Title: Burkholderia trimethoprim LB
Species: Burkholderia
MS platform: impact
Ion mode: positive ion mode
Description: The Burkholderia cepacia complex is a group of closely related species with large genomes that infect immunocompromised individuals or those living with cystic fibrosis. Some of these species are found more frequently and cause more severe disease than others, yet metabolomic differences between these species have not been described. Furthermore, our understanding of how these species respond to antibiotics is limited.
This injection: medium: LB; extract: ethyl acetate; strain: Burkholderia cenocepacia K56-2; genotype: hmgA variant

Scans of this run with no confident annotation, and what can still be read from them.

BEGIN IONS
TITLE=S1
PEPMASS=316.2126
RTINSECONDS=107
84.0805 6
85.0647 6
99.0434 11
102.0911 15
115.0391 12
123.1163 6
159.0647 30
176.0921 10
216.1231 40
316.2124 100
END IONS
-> [M+H]+ of C16H29NO5; best candidate, uncertain: COC(=O)CCC(=O)OCCN1C(C)(C)CC(O)CC1(C)C. Confidence 0.65.
Structure candidates for C16H29NO5 [M+H]+, most likely first: COC(=O)CCC(=O)OCCN1C(C)(C)CC(O)CC1(C)C: 0.65; C=C(CC(=O)OC)OOCCN1C(C)(C)CC(O)CC1(C)C: 0.06; COC(=O)CCC(=O)OCCN1C(C)(C)CCC(O)C1(C)C: 0.03; other: 0.26
Peak assignments: 84.0805 C5H10N+; 85.0647 C5H9O+; 99.0434 C5H7O2+; 102.0911 C5H12NO+; 115.0391 C5H7O3+; 123.1163 C9H15+; 159.0647 C7H11O4+; 176.0921 C7H14NO4+; 216.1231 C10H18NO4+; 316.2124 C16H30NO5+ precursor

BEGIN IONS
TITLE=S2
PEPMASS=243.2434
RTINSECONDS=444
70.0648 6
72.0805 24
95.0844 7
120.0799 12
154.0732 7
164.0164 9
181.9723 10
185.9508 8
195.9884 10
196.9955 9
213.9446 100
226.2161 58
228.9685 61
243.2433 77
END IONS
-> Composition C14H31N2O+; not identified further. A better scan would help confirm this. Some main peaks are unassigned, so the spectrum may be mixed.

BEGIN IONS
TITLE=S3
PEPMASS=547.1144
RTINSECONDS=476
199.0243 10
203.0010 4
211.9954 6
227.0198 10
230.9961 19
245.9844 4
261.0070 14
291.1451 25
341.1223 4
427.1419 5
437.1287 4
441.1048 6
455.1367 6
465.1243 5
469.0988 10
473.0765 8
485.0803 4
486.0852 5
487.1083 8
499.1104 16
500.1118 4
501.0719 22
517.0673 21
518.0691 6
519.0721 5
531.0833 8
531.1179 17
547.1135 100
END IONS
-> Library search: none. Formula: undetermined. Losses from the precursor: C2H6O to 501.0719, CH4S to 499.1104.

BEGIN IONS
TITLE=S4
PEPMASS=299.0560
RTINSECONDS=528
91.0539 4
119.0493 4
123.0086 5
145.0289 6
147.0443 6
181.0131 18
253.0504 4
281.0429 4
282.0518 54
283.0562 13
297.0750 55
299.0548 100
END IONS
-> C16H11O6+; most likely C16H10O6 as [M+H]+. No structure assigned. Confidence 0.99.
Structure candidates for C16H10O6 [M+H]+, most likely first: Irisone B, O=c1c(-c2ccccc2O)coc2cc3c(c(O)c12)OCO3: 0.27; Irilone, O=c1c(-c2ccc(O)cc2)coc2cc3c(c(O)c12)OCO3: 0.10; O=c1cc(-c2ccccc2O)oc2cc3c(c(O)c12)OCO3 (in silico): 0.06; other: 0.57
Peak assignments: 119.0493 C8H7O+; 145.0289 C9H5O2+; 147.0443 C9H7O2+; 181.0131 C8H5O5+; 281.0429 C16H9O5+ loss of H2O; 282.0518 C16H10O5+•; 299.0548 C16H11O6+ precursor

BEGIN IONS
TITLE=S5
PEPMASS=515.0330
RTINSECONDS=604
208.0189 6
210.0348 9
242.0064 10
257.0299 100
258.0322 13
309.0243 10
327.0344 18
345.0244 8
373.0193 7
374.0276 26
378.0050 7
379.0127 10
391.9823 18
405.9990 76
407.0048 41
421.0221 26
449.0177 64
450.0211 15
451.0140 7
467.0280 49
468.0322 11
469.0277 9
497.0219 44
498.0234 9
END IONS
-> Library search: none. Formula: undetermined. Losses from the precursor: H2O to 497.0219, CH4S to 467.0280.

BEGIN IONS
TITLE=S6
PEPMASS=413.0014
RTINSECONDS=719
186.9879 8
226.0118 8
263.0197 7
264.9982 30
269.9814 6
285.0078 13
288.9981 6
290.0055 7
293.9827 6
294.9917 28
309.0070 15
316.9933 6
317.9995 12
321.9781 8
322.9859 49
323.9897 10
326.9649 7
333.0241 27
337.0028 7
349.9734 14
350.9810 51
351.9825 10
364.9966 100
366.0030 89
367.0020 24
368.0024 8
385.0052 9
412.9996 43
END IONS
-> Likely metal adduct ion. Confidence 0.58.

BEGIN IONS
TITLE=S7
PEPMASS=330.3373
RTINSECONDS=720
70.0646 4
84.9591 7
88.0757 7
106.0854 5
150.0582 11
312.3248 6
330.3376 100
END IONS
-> Ion formula probably C20H44NO2+. Confidence 0.85.
Structure candidates, most likely first: 2-[hexadecyl(2-hydroxyethyl)amino]ethanol, CCCCCCCCCCCCCCCCN(CCO)CCO as [M+H]+: 0.15; eicosanoate, CCCCCCCCCCCCCCCCCCCC(=O)O as [M+NH4]+: 0.04; other: 0.81
Peak assignments: 70.0646 C4H8N+; 88.0757 C4H10NO+; 106.0854 C4H12NO2+; 312.3248 C20H42NO+ loss of H2O; 330.3376 C20H44NO2+ precursor

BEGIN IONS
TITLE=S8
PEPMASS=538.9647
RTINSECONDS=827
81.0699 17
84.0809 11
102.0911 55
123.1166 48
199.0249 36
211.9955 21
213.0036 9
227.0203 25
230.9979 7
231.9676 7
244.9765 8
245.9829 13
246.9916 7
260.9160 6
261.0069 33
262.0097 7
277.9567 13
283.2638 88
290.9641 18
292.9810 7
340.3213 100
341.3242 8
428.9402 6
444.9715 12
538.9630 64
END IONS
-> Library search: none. Formula: undetermined. Small ions: 123.1166 C9H15+, 102.0911 C5H12NO+, 84.0809 C5H10N+, 81.0699 C6H9+.

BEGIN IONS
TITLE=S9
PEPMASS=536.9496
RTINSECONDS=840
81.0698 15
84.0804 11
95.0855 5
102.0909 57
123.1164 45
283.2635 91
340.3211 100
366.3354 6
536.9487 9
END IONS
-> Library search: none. Formula: undetermined. Small ions: 123.1164 C9H15+, 102.0909 C5H12NO+, 84.0804 C5H10N+, 81.0698 C6H9+.

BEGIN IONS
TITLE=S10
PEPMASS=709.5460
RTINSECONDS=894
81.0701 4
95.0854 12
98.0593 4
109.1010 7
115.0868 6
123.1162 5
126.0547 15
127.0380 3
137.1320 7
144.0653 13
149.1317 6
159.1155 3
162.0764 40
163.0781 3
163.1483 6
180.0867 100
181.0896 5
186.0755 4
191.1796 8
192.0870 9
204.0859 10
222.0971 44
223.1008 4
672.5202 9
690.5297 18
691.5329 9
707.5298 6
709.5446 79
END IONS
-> [M+H]+ of C41H73NO8; best candidate, uncertain: Bacteriohopanetetrol carbapseudopentose ether, CC(CCC(O)C(O)C(O)COC1C(N)C(O)C(O)C1(O)CO)C1CCC2(C)C1CCC1(C)C2CCC2C3(C)CCCC(C)(C)C3CCC21C. Likely class: Prenol lipids. What was isolated is the M+1 isotope of that ion. Confidence 0.54.

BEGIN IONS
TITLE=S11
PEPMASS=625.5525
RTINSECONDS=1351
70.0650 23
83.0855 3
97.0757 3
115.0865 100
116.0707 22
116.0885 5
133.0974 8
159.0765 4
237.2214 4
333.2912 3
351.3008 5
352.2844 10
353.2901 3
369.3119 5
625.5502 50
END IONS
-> Tentatively CCCCCCCCCCCCCCCC(=O)OC(CCCCCCCCCCCCC)CC(=O)NC(CCCN)C(=O)O or a related isomer (C37H72N2O5, [M+H]+). Confidence 0.52.
Structure candidates for C37H72N2O5 [M+H]+, most likely first: CCCCCCCCCCCCCCCC(=O)OC(CCCCCCCCCCCCC)CC(=O)NC(CCCN)C(=O)O: 0.42; CCCCCCCCCCCCCCCC(=O)OC(CCCCCCCC)CCCCCCC(=O)NC(CCCN)C(=O)O: 0.04; other: 0.54
Peak assignments: 70.0650 C4H8N+; 115.0865 C5H11N2O+; 116.0707 C5H10NO2+; 133.0974 C5H13N2O2+; 159.0765 C6H11N2O3+; 351.3008 C21H39N2O2+; 352.2844 C21H38NO3+; 369.3119 C21H41N2O3+; 625.5502 C37H73N2O5+ precursor
